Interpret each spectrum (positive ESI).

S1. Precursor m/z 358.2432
strong (>30%): 341.2166 [C15H33O8+] 147.1015 [C7H15O3+] 133.0859 [C6H13O3+] 103.0757 [C5H11O2+] 89.0602 [C4H9O2+]
medium (5-30%): 342.2200 193.0969 177.1119 [C8H17O4+] 167.1178 166.0999 158.1176 [C8H16NO2+] 149.0709 123.0917 114.0915 104.0791
weak (<5%): 175.0889 168.1236 149.1073 148.1053 134.0895 90.0635
Result: [M+NH4]+ of C15H32O8; a weak lead is COCCOCCOCCOCCOCCOCCOCCO or something close to it. Estimated probability 0.51. RT = 140 s.
Chance of each structure for C15H32O8 [M+NH4]+: COCCOCCOCCOCCOCCOCCOCCO (31%) | something else (69%)

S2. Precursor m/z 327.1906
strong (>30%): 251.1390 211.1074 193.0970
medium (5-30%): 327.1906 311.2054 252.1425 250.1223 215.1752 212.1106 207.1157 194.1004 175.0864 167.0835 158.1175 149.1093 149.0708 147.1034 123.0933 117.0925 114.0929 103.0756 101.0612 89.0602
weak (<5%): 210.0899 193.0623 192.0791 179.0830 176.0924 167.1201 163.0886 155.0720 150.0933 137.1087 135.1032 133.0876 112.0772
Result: Fragments with one fitting formula: 123.0933 C7H11N2+, 89.0602 C4H9O2+. Candidate ion formulas, none certain: C16H27N2O5+ (87% of fragment height). RT = 137 s

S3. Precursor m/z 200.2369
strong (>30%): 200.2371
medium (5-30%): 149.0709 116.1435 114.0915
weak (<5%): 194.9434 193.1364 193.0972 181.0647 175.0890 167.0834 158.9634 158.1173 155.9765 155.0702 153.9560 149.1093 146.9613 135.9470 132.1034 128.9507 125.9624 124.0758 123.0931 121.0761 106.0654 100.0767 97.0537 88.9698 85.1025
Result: Ion formula probably C13H30N+. RT = 138 s

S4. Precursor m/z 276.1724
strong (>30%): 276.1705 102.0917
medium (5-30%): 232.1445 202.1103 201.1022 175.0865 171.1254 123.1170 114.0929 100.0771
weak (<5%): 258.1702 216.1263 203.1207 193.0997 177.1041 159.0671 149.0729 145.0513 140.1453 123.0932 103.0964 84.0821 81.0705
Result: Candidate ion formulas, none certain: C15H22N3O2+ (92% of fragment height). RT = 139 s

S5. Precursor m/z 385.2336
strong (>30%): 385.2326 [precursor] 114.0915 [C6H12NO+]
medium (5-30%): 339.2274 [C18H31N2O4+] 254.1384 [C13H20NO4+] 247.1648 [C11H23N2O4+] 229.1543 [C11H21N2O3+] 183.1014 [C10H15O3+] 158.1176 [C8H16NO2+] 149.0709 [C8H9N2O+] 139.0753 [C8H11O2+] 123.0920 [C7H11N2+] 121.0650 [C8H9O+] 115.0950 102.0917 [C5H12NO+] 88.0763 [C4H10NO+]
weak (<5%): 357.2384 140.0787 100.0761 [C5H10NO+] 87.0444 [C4H7O2+]
Result: Ion C19H33N2O6+, likely [M+H]+ of C19H32N2O6; structure open. A better scan would help confirm this. Estimated probability 0.74. RT = 131 s

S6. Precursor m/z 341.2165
strong (>30%): 173.0704 133.0859 [C6H13O3+] 103.0757 [C5H11O2+] 89.0602 [C4H9O2+]
medium (5-30%): 229.1908 217.0977 193.0971 177.1121 [C8H17O4+] 158.1174 149.0708 147.1015 [C7H15O3+] 145.0758 123.0918 114.0915 107.0705 [C4H11O3+] 104.0790 99.0444 [C5H7O2+] 87.0445 [C4H7O2+]
weak (<5%): 279.1328 255.1335 175.0859 174.0739 155.0699 134.0892 90.0635
Result: [M+H]+ of C15H32O8; a weak lead is COCCOCCOCCOCCOCCOCCOCCO or something close to it. Estimated probability 0.51. RT = 138 s.
Chance of each structure for C15H32O8 [M+H]+: COCCOCCOCCOCCOCCOCCOCCO (35%) | something else (65%)

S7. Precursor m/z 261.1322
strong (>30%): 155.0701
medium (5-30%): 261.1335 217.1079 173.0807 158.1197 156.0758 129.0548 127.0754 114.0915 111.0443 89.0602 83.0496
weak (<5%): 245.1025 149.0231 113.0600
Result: Likely magnesium adduct ion: MgC12H19N3O2+. Estimated probability 0.65. RT = 139 s

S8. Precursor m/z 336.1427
strong (>30%): 336.1426 [precursor]
medium (5-30%): 214.0584 [C9H9N3NaO2+]
weak (<5%): 320.1250 319.1160 [C16H16N4NaO2+] 293.1412 [C15H18N4NaO+] 215.0618 193.0997 188.0790 [C8H11N3NaO+] 158.1175 [C8H16NO2+] 145.0736 114.0915 [C6H12NO+]
Result: Ion C16H19N5NaO2+, likely [M+Na]+ of C16H19N5O2; structure open. Estimated probability 0.89. RT = 131 s

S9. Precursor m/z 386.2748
strong (>30%): 341.2159 [C15H33O8+] 239.1526 [C10H23O6+] 193.0969 147.1016 [C7H15O3+] 133.0858 [C6H13O3+] 103.0756 [C5H11O2+] 89.0601 [C4H9O2+]
medium (5-30%): 386.2786 [precursor] 342.2244 177.1120 [C8H17O4+] 149.0709 123.0928 114.0916 87.0453 [C4H7O2+]
weak (<5%): 371.2339 283.1802 219.1146 194.1021 175.0877 167.1195 165.1275 117.0558 107.0713 104.0802 103.0400 [C4H7O3+]
Result: Ion formula probably C17H40NO8+. Estimated probability 0.59. RT = 136 s

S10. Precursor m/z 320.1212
strong (>30%): 320.1212 [precursor]
weak (<5%): 304.1026 303.0948 [C13H16N2NaO5+] 277.1166 [C12H18N2NaO4+] 260.1160 232.0690 [C9H11N3NaO3+] 214.0584 [C9H9N3NaO2+] 193.1418 188.0790 [C8H11N3NaO+] 158.1195 [C8H16NO2+] 129.0539 123.1179 [C9H15+] 114.0916 [C6H12NO+] 102.0928 [C5H12NO+]
Result: Ion C13H19N3NaO5+, likely [M+Na]+ of C13H19N3O5; structure open. Estimated probability 0.78. RT = 128 s

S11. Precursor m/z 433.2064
strong (>30%): 155.0701
medium (5-30%): 433.2063 [precursor] 389.1797 [C18H29O9+] 217.1068 [C10H17O5+] 177.1119 [C8H17O4+] 173.0807 [C8H13O4+] 156.0735 133.0859 [C6H13O3+] 111.0443 [C6H7O2+] 89.0602 [C4H9O2+] 83.0497 [C5H7O+]
weak (<5%): 415.2530 129.0546 [C6H9O3+] 127.0753 [C7H11O2+] 102.0917
Result: [M+H]+ of C20H32O10; a weak lead is 1,4,7,14,17,20-hexaoxacyclohexacosane-8,13,21,26-tetrone, O=C1CCCCC(=O)OCCOCCOC(=O)CCCCC(=O)OCCOCCO1 or something close to it. Estimated probability 0.50. RT = 134 s.
Chance of each structure for C20H32O10 [M+H]+: 1,4,7,14,17,20-hexaoxacyclohexacosane-8,13,21,26-tetrone, O=C1CCCCC(=O)OCCOCCOC(=O)CCCCC(=O)OCCOCCO1 (33%) | something else (67%)

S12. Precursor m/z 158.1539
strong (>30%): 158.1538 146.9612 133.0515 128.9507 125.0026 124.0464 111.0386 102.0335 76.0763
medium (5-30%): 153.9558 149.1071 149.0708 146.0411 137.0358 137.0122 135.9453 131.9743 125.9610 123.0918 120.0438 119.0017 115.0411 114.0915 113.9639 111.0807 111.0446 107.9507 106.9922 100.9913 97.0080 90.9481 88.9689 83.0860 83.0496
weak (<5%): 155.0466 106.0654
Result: Ion C9H20NO+, likely [M+H]+ of C9H19NO; structure open. Much of the strong signal is not assigned to this ion. RT = 141 s

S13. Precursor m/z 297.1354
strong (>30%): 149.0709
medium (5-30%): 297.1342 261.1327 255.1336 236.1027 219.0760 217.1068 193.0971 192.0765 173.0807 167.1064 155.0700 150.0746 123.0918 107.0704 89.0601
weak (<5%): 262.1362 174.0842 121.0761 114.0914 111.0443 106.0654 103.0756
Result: The ion at 149.0709 would be the monomer if this is a proton-bound dimer. Fragments with one fitting formula: 107.0704 C4H11O3+, 89.0601 C4H9O2+. RT = 129 s

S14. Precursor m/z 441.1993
strong (>30%): 441.2004 [precursor]
medium (5-30%): 319.1163 [C16H16N4NaO2+] 114.0916 [C6H12NO+]
weak (<5%): 320.1192 294.1447 293.1370 [C15H18N4NaO+]
Result: Ion formula probably C23H26N6NaO2+. Another ion of the same compound would help confirm this. Estimated probability 0.68. RT = 136 s

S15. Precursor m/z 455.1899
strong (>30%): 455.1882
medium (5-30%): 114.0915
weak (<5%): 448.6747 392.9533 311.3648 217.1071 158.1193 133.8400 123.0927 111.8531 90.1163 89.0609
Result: Ion formula probably C20H32NaO10+. Another ion of the same compound would help confirm this. RT = 139 s

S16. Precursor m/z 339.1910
strong (>30%): 233.1281 [C13H17N2O2+] 215.1176 149.0708 [C8H9N2O+] 123.0917 [C7H11N2+]
medium (5-30%): 339.1909 [precursor] 234.1313 217.1099 216.1209 213.0238 206.1397 205.1333 [C12H17N2O+] 193.0969 [C10H13N2O2+] 189.1388 [C12H17N2+] 187.1230 [C12H15N2+] 175.0867 [C10H11N2O+] 173.0809 [C8H13O4+] 155.0700 129.0562 [C6H9O3+] 124.0953 114.0916 [C6H12NO+] 111.0442 [C6H7O2+]
weak (<5%): 187.0105 167.1205 150.0763 122.0854 121.0776 106.0666 103.0766 89.0609 87.0452 83.0503 [C5H7O+]
Result: Ion C17H27N2O5+, likely [M+H]+ of C17H26N2O5; structure open. Estimated probability 0.80. RT = 130 s

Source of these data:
Organism or sample type: Homo sapiens
Mass spectrometer: Q Exactive
Preparation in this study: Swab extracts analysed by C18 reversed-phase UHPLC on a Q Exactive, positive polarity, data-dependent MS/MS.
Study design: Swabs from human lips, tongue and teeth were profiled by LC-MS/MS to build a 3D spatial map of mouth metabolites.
Material: mouth swab
Method: C18 RP-UHPLC, Q Exactive, positive mode
Study: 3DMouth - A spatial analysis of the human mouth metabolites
Keywords: Human, Swab, Mouth, Teeth
MassIVE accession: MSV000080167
